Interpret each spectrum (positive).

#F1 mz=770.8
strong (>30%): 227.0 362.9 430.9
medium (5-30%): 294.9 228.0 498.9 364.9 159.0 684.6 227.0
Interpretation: Probably not a sample metabolite as such: salt cluster ion, C8H13O23S2Na10+. A better scan would help confirm this. Estimated probability 0.65. Retention 9.7 min.

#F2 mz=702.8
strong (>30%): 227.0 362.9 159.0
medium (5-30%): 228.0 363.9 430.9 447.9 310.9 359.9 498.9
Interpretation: Probably not a sample metabolite as such: salt cluster ion, C7H9N2O21Na9K+. Estimated probability 0.57. Retention 9.6 min.

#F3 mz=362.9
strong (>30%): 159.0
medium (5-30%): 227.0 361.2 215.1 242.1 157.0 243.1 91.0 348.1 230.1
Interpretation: Likely inorganic or metal-containing ion. A better scan would help confirm this. Estimated probability 0.74. Retention 9.6 min.

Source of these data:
Instrument: maXis
Run type: blank
Method: maXis qTOF LC-MS
Project: Papua New Guinea pH gradient ARMS
Tags: marine, coral, ARMS
MassIVE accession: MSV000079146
